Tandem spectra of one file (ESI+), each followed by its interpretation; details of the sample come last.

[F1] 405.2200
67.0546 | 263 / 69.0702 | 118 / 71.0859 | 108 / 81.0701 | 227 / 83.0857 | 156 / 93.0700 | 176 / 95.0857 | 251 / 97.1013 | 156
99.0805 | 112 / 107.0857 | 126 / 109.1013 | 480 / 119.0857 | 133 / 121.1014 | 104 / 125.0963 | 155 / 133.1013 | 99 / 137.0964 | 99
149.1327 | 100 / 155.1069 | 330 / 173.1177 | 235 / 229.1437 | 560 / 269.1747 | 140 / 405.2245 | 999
Low-mass fragments fit 149.1327 C11H17+, 133.1013 C10H13+, 119.0857 C9H11+, 109.1013 C8H13+, 107.0857 C8H11+, 97.1013 C7H13+, 95.0857 C7H11+, 93.0700 C7H9+, 83.0857 C6H11+, 81.0701 C6H9+, 71.0859 C5H11+, 69.0702 C5H9+, 67.0546 C5H7+. Candidate ion formulas, none certain: C23H34O4P+, score 0.09. RT 209 s.

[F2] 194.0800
57.0340 | 70 (C3H5O+) / 58.0657 | 87 (C3H8N+) / 59.0497 | 180 (C3H7O+) / 69.0339 | 163 (C4H5O+) / 71.0495 | 141 (C4H7O+) / 85.0286 | 167 (C4H5O2+) / 87.0442 | 131 (C4H7O2+) / 89.0598 | 107 (C4H9O2+)
93.0699 | 74 (C7H9+) / 97.0287 | 65 (C5H5O2+ loss of C5H7NO) / 97.0649 | 145 (C6H9O+ loss of C4H3NO2) / 103.0390 | 344 (C4H7O3+ loss of C6H5N) / 115.0757 | 69 / 122.0601 | 143 (C7H8NO+ loss of C3H4O2) / 135.0442 | 293 (C8H7O2+ loss of C2H5NO) / 138.0663 | 341
139.0755 | 68 (C8H11O2+ loss of C2HNO) / 157.0863 | 78 / 174.9914 | 66 / 176.0700 | 69 (C10H10NO2+ loss of H2O) / 176.1072 | 81 / 194.0813 | 999 (C10H12NO3+ precursor)
Composition C10H12NO3+; not identified further. This scan alone may not settle the call. (p = 0.92). RT 21 s.

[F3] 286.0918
56.9653 | 87 / 71.0495 | 40 / 81.0337 | 39 / 85.0285 | 46 (C4H5O2+) / 99.0442 | 134 (C5H7O2+) / 106.0289 | 167 (C6H4NO+) / 112.0394 | 43 (C5H6NO2+) / 124.0395 | 999 (C6H6NO2+)
125.0431 | 70 / 127.0389 | 38 / 143.9874 | 85 / 161.9973 | 63 / 170.9966 | 98 / 173.0124 | 323 / 186.9913 | 40 / 189.0073 | 372
191.0227 | 252 (C9H5NO4+•) / 205.0019 | 40 / 207.0177 | 173 (C9H5NO5+•) / 250.0707 | 74 (C12H12NO5+ loss of 2 H2O) / 268.0820 | 45 (C12H14NO6+ loss of H2O) / 286.0922 | 566 (C12H16NO7+ precursor)
Composition C12H16NO7+; not identified further. This scan alone may not settle the call. (p = 0.97). RT 26 s.
Structure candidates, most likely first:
  Buchananine, O=C(OCC1OC(O)C(O)C(O)C1O)c1cccnc1 as [M+H]+ (0.23)
  O=CC(O)C(O)C(O)C(O)COC(=O)c1ccncc1 as [M+H]+ (0.05)
  O=CC(O)C(O)C(O)C(O)COC(=O)c1cccnc1 as [M+H]+ (0.04)
  N-Glucosylnicotinate, O=C(O)c1ccc[n+](C2OC(CO)C(O)C(O)C2O)c1 as [M]+ (0.03)
  something else (0.65)

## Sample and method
Organism or sample type: Homo sapiens
Instrument: Q Exactive
Time: day 7
Extract: ethanol-water (9:1)
Method: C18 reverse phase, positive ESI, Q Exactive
Material: arm skin swab
